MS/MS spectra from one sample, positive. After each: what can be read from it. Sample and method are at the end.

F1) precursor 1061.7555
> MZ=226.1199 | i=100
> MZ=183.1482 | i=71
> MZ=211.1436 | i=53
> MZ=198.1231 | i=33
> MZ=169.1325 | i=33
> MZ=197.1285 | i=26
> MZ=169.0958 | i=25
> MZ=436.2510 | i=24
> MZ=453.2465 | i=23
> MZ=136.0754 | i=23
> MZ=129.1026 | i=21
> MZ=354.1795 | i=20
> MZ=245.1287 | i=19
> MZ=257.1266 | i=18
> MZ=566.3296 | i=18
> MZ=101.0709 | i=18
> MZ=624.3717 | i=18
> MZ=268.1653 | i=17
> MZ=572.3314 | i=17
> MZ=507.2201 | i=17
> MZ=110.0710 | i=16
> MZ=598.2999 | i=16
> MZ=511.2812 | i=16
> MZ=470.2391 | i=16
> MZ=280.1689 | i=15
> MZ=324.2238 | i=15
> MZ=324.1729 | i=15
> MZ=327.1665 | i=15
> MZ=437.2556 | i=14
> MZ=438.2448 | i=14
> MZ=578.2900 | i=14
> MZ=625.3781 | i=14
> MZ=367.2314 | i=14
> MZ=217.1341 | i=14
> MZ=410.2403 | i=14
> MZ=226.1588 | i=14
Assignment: Low-mass fragments fit 129.1026 C6H13N2O+, 110.0710 C5H8N3+, 101.0709 C4H9N2O+. Retention time: 308 s.

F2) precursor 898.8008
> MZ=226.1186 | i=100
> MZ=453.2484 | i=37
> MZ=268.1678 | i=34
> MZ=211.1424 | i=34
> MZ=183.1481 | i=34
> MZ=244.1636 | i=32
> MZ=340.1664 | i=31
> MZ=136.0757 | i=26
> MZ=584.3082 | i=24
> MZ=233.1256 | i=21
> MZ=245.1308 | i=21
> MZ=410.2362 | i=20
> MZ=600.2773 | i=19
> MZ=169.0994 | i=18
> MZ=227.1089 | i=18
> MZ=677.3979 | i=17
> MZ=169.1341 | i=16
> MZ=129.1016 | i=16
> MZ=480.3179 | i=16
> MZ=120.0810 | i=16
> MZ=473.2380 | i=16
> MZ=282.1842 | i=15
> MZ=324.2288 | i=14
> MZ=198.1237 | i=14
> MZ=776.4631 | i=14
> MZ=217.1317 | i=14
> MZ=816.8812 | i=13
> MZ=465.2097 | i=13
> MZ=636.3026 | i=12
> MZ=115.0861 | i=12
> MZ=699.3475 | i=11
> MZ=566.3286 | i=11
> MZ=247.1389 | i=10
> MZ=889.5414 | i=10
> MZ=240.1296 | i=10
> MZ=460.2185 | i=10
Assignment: Low-mass fragments fit 169.1341 C9H17N2O+, 136.0757 C8H10NO+, 120.0810 C8H10N+, 115.0861 C5H11N2O+. Retention time: 290 s.

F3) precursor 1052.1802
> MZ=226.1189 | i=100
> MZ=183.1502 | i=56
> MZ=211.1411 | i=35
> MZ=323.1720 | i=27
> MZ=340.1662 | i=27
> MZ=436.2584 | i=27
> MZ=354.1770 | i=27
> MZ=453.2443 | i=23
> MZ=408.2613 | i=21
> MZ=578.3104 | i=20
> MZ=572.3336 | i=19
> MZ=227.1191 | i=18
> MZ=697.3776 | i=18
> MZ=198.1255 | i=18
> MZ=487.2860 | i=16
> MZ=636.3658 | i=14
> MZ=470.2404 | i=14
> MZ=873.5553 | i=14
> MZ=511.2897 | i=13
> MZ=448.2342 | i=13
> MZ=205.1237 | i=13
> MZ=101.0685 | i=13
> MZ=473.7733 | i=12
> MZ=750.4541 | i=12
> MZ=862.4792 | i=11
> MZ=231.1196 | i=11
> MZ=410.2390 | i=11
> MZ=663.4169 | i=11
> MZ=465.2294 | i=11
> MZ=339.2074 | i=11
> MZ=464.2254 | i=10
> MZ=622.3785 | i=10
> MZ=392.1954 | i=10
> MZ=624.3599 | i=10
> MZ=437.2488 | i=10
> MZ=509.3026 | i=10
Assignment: Unassigned. Retention time: 318 s.

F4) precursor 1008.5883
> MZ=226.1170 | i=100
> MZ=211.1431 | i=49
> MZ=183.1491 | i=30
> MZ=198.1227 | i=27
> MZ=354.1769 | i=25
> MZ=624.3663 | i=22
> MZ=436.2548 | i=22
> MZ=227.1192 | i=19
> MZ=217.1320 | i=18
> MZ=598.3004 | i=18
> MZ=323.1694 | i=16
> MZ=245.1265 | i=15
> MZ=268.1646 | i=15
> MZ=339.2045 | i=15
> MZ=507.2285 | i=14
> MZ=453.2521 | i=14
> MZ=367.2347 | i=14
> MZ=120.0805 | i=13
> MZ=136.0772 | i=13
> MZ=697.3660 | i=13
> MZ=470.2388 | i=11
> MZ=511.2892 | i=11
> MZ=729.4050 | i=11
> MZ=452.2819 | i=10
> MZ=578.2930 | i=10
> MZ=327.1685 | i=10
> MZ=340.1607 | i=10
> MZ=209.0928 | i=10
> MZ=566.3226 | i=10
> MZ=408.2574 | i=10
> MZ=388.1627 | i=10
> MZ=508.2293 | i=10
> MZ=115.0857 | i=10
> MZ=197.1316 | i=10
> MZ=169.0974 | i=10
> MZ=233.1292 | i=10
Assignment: Low-mass fragments fit 120.0805 C8H10N+. Retention time: 300 s.

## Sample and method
Sample origin: Homo sapiens
Mass spectrometer: maXis
Study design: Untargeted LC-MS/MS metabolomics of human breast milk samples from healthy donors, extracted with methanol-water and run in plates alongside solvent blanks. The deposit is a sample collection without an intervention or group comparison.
Clinical group: healthy
Material: breast milk
Extract: methanol-water (4:1)
Method: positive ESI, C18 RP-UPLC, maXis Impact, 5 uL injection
